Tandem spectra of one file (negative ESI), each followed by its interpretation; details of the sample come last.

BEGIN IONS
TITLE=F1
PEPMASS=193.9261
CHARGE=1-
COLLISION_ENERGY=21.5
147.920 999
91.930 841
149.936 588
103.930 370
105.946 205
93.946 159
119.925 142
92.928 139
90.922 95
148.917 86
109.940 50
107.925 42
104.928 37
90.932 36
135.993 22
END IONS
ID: Likely inorganic or metal-containing ion. It comes off at 1.6 min.

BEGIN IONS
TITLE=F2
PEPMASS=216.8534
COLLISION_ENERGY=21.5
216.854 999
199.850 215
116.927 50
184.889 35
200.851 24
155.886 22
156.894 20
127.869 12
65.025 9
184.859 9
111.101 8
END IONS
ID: Likely inorganic or metal-containing ion. It comes off at 1.5 min.

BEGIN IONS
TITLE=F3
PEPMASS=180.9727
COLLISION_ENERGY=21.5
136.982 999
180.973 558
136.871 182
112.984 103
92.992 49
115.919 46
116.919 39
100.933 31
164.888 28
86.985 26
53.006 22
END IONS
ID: Likely inorganic or metal-containing ion. It comes off at 1.6 min.

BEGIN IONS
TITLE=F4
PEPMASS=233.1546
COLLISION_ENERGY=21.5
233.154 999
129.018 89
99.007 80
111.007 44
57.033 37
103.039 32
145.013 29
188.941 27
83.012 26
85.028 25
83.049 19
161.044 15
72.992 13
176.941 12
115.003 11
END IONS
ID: Tentative composition C15H21O2-. This ion alone may not settle the call. The spectrum may be mixed. It comes off at 1.5 min.

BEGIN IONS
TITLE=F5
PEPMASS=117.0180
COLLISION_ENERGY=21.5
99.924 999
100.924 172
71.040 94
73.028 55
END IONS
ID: Likely inorganic or metal-containing ion. The spectrum may be mixed. It comes off at 1.5 min.

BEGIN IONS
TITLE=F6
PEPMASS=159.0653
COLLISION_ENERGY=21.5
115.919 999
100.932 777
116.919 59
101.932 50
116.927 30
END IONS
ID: Likely inorganic or metal-containing ion. The spectrum may be mixed. It comes off at 1.5 min.

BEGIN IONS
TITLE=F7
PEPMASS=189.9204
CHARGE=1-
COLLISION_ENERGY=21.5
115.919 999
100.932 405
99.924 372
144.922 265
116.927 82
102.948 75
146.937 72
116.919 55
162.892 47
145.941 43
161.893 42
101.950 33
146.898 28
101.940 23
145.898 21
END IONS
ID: Likely inorganic or metal-containing ion. It comes off at 1.5 min.

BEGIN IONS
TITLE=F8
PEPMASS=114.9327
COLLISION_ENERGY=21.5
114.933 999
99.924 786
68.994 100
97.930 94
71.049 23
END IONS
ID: Likely inorganic or metal-containing ion. This scan alone may not settle the call. It comes off at 1.5 min.

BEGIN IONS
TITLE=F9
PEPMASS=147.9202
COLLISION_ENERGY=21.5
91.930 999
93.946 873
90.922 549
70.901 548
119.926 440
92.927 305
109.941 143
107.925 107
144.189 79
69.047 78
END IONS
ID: Likely inorganic or metal-containing ion. It comes off at 1.5 min.

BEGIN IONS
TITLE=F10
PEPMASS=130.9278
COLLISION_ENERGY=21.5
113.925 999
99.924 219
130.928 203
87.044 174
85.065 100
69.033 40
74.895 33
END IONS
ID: Likely inorganic or metal-containing ion. It comes off at 1.5 min.

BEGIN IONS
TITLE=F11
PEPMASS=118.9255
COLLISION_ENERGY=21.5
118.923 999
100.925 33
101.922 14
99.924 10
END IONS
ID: Likely inorganic or metal-containing ion. It comes off at 1.6 min.

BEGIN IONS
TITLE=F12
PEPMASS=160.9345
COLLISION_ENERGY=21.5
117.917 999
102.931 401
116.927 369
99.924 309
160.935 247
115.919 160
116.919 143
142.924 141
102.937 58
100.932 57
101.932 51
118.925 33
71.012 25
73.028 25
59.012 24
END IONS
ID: Likely inorganic or metal-containing ion. The spectrum may be mixed. It comes off at 1.5 min.

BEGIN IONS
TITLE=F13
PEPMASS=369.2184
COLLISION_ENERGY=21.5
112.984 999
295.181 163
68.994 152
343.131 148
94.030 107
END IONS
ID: Tentative composition C22H29N2O3-. This scan alone may not settle the call. Some main peaks are unassigned, so the spectrum may be mixed. It comes off at 1.6 min.

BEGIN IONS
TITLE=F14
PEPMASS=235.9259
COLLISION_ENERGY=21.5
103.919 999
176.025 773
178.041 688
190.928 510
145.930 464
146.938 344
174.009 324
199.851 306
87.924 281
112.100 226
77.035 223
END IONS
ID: Likely inorganic or metal-containing ion. It comes off at 1.5 min.

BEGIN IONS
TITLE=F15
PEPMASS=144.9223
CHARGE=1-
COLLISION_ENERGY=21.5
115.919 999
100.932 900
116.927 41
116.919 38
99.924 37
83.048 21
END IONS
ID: Likely inorganic or metal-containing ion. It comes off at 1.5 min.

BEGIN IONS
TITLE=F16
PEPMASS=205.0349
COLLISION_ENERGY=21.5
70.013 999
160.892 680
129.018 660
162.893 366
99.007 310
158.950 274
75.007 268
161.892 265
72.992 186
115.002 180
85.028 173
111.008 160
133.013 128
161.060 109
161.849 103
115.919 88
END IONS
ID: Likely inorganic or metal-containing ion. This scan alone may not settle the call. It comes off at 1.6 min.

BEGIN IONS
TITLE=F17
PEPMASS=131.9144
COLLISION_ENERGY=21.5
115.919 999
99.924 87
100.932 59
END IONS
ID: Likely inorganic or metal-containing ion. This scan alone may not settle the call. It comes off at 1.6 min.

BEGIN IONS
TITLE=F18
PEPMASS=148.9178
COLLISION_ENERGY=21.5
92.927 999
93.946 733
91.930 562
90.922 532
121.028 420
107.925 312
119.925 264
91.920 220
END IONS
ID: Likely inorganic or metal-containing ion. It comes off at 1.5 min.

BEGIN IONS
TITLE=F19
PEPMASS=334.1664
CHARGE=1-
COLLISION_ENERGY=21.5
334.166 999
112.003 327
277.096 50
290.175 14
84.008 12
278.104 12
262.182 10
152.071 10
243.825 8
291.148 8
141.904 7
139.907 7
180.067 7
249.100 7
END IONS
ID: Tentative composition C18H24NO5-. It comes off at 1.5 min.

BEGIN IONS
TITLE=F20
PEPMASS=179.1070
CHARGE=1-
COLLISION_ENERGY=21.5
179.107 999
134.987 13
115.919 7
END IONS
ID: Likely inorganic or metal-containing ion. This scan alone may not settle the call. It comes off at 1.6 min.

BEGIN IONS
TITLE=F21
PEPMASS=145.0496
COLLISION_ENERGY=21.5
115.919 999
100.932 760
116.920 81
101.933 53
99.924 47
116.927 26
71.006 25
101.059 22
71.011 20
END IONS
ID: Likely inorganic or metal-containing ion. The spectrum may be mixed. It comes off at 1.5 min.

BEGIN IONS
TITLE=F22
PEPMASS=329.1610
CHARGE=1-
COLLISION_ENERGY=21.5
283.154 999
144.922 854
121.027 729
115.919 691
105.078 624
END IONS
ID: Tentative composition C16H25O7-. It comes off at 1.5 min.

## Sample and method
Sample origin: Solanum lycopersicum
Acquired on: Thermo Q Exactive Plus Orbitrap
Preparation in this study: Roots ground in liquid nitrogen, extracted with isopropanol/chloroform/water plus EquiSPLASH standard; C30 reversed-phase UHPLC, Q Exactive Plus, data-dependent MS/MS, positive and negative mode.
Method: C30 reversed phase, negative mode
Material: roots
Treatment: hypoxia (48 h waterlogging)
Extract: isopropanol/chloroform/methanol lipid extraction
Strain: Moneymaker
Dataset: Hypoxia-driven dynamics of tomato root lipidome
